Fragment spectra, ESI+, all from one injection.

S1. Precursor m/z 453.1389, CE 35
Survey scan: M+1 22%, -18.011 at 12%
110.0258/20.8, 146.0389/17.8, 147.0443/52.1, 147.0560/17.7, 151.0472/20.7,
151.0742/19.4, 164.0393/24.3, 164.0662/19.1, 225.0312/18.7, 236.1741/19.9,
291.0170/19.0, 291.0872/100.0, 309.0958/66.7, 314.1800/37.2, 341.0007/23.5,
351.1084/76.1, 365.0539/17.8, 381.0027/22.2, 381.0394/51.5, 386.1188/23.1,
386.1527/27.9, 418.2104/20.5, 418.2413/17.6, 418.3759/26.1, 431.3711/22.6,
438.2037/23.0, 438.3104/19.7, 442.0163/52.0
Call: Ion formula C21H25O11+; adduct and structure open. Some main peaks are unassigned, so the spectrum may be mixed. Retention time: 59.4 min.

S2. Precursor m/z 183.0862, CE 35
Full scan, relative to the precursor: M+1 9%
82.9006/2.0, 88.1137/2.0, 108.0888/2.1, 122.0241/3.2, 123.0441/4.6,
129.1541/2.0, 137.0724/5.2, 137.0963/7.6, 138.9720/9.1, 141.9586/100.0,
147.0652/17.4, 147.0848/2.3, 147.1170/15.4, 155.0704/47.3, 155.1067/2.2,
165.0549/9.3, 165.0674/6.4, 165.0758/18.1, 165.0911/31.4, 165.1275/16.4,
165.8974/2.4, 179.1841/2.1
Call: Ion formula C6H15O6+; adduct and structure open. Some main peaks are unassigned, so the spectrum may be mixed. Retention time: 59.4 min.

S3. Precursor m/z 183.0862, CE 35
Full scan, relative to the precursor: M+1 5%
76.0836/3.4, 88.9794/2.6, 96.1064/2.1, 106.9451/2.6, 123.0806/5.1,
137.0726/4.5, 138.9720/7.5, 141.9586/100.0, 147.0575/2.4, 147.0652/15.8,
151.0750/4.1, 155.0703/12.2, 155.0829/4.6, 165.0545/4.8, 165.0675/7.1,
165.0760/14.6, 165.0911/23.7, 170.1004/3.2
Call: Ion formula C6H15O6+; adduct and structure open. Some main peaks are unassigned, so the spectrum may be mixed. Retention time: 60.1 min.

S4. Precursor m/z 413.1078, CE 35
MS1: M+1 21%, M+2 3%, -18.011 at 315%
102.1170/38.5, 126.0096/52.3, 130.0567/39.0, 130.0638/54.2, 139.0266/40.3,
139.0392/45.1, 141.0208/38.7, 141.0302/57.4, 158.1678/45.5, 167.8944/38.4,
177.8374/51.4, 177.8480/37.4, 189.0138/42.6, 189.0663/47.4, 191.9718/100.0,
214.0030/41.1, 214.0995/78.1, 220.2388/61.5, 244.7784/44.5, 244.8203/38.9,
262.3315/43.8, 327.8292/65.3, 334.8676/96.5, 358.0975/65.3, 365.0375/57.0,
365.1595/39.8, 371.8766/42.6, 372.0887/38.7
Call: Ion formula probably C18H21O11+. This ion alone may not settle the call. Some main peaks are unassigned, so the spectrum may be mixed. Retention time: 57.1 min.

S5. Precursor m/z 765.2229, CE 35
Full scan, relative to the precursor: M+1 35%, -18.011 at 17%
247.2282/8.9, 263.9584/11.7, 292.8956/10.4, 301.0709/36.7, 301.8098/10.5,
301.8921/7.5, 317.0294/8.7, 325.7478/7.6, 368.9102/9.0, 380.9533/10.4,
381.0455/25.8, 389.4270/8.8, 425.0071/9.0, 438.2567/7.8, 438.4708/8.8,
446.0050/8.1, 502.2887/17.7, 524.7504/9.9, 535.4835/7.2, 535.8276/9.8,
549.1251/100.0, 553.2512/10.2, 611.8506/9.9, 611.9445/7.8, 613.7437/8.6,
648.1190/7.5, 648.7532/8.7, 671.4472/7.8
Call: Ion formula probably C35H41O19+. Estimated probability 0.54. Retention time: 59.7 min.
Annotated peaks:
301.0709 C16H13O6+
317.0294 C15H9O8+
381.0455 C16H13O11+
549.1251 C25H25O14+

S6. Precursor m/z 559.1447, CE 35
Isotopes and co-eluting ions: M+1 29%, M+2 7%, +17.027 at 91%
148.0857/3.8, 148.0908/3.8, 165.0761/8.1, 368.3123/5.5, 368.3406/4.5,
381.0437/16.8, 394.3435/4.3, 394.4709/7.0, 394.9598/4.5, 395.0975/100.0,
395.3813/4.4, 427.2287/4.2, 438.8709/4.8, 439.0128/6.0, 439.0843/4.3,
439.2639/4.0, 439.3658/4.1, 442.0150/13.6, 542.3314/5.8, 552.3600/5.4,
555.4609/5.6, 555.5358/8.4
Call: Tentative formulas, best first: C27H27O13+ (36% of fragment height). Retention time: 58.8 min.

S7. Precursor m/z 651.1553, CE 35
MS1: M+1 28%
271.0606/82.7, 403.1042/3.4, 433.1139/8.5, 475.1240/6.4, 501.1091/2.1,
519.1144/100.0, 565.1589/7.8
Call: Likely formula C29H30O17 ([M+H]+, ion C29H31O17+). Estimated probability 0.74. Retention time: 62.7 min.
Annotated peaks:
271.0606 C15H11O5+
433.1139 C21H21O10+
475.1240 C23H23O11+
519.1144 C24H23O13+

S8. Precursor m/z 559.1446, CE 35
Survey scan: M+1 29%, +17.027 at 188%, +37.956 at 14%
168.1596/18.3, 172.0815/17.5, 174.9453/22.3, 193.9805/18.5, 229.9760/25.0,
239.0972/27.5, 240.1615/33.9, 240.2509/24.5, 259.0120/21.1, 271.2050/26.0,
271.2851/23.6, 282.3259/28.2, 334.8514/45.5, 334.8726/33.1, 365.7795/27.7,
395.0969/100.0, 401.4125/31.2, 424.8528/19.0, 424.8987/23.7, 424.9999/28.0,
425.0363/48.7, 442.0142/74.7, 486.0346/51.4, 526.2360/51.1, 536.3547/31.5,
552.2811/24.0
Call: Ion formula probably C27H27O13+. Some main peaks are unassigned, so the spectrum may be mixed. Retention time: 57.8 min.

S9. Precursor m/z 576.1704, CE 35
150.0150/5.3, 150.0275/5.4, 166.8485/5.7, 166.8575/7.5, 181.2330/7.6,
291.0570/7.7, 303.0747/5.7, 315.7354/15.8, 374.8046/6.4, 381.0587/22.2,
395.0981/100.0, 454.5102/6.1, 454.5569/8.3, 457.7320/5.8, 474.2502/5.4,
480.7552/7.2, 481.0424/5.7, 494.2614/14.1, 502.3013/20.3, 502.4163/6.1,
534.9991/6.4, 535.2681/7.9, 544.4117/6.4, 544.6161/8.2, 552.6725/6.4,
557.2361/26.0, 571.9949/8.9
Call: Ion formula probably C27H30NO13+. Estimated probability 0.54. Retention time: 58.8 min.
Annotated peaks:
291.0570 C7H15O12+
395.0981 C18H19O10+

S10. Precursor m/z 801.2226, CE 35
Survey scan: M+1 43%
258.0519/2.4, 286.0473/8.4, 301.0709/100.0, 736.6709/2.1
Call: Likely formula C38H41O19 ([M]+, ion C38H41O19+). Likely class: Flavonoids. A better scan would help confirm this. Estimated probability 0.87. Retention time: 59.3 min.
Annotated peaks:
301.0709 C16H13O6+
Ranked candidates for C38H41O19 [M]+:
COc1cc(C=CC(=O)OCC2OC(Oc3cc4c(OC5OC(CO)C(O)C(O)C5O)cc(O)cc4[o+]c3-c3ccc(O)c(OC)c3)C(O)C(O)C2O)ccc1O (in silico): 0.07
COc1cc(C=CC(=O)OCC2OC(OCC3OC(Oc4cc5c(O)cc(O)cc5[o+]c4-c4ccc(O)c(OC)c4)C(O)C(O)C3O)C(O)C(O)C2O)ccc1O (in silico): 0.03
other: 0.90

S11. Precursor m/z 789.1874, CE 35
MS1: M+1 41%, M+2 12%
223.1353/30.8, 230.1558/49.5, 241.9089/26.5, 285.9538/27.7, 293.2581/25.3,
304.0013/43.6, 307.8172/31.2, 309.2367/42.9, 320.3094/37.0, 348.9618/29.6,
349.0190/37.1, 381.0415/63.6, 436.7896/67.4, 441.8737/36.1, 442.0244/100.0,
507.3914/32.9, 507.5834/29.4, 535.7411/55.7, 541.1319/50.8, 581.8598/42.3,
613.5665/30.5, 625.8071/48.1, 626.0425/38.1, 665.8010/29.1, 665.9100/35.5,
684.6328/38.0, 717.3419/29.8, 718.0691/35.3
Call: Ion formula probably C36H37O20+. A better scan would help confirm this. Some main peaks are unassigned, so the spectrum may be mixed. Retention time: 57.0 min.

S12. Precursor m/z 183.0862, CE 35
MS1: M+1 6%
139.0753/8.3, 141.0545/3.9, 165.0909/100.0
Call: Ion formula probably C6H15O6+. Some main peaks are unassigned, so the spectrum may be mixed. Retention time: 58.4 min.

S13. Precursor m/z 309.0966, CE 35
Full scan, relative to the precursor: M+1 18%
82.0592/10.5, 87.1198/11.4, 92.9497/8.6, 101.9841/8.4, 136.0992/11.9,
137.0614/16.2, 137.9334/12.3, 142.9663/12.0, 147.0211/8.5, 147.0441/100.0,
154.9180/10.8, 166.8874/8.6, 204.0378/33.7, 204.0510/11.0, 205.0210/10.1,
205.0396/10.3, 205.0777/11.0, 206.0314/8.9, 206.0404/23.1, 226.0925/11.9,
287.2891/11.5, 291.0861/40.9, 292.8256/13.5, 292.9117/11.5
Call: Ion formula probably C15H17O7+. Some main peaks are unassigned, so the spectrum may be mixed. Retention time: 58.5 min.

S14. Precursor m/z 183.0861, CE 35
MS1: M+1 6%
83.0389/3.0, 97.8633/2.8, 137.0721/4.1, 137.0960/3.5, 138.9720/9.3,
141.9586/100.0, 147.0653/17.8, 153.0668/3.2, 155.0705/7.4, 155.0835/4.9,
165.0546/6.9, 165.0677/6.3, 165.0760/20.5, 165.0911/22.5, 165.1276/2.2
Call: Ion formula C6H15O6+; adduct and structure open. Some main peaks are unassigned, so the spectrum may be mixed. Retention time: 61.0 min.

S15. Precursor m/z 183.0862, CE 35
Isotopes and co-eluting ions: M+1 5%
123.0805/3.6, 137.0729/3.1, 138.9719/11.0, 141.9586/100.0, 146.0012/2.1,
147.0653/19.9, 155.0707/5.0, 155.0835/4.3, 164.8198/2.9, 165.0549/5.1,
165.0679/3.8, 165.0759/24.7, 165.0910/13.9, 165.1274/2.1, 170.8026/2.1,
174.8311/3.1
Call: Ion formula C6H15O6+; adduct and structure open. Some main peaks are unassigned, so the spectrum may be mixed. Retention time: 61.9 min.

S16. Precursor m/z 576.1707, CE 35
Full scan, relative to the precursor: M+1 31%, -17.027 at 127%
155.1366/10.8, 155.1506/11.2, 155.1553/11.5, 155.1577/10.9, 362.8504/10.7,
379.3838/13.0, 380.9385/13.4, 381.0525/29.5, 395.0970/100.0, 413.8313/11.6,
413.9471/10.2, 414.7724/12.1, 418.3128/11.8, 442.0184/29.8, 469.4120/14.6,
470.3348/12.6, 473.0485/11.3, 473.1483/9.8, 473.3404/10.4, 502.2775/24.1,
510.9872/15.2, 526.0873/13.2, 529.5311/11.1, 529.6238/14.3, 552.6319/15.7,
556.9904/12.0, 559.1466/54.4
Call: Ion formula probably C27H30NO13+. Some main peaks are unassigned, so the spectrum may be mixed. Retention time: 59.9 min.

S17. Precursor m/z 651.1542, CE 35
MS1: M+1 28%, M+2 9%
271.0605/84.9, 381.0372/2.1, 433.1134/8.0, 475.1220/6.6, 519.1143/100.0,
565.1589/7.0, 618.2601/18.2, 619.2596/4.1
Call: Likely formula C29H30O17 ([M+H]+, ion C29H31O17+). Estimated probability 0.73. Retention time: 60.7 min.
Annotated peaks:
271.0605 C15H11O5+
433.1134 C21H21O10+
475.1220 C23H23O11+
519.1143 C24H23O13+

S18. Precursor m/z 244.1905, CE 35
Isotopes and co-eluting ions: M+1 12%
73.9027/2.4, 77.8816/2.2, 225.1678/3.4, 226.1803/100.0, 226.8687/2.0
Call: Ion formula probably C13H26NO3+. Estimated probability 0.90. Retention time: 62.6 min.
Annotated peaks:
226.1803 C13H24NO2+ (H2O lost)

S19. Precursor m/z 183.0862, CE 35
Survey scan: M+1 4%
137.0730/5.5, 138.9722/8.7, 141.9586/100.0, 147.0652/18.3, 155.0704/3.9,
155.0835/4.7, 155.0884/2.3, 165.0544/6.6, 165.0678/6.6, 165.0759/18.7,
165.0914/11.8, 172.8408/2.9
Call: Ion formula C6H15O6+; adduct and structure open. Some main peaks are unassigned, so the spectrum may be mixed. Retention time: 57.6 min.

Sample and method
Listed for the study as a whole: Petroselinum crispum, blank sample
MS platform: LTQ-FT (Thermo Fisher Scientific)
Run details: cultivar: Paramount; treatment: greenhouse grown, 15N labeled; tissue: shoot; organism: Petroselinum crispum
Study: LC-MS analysis of parsley
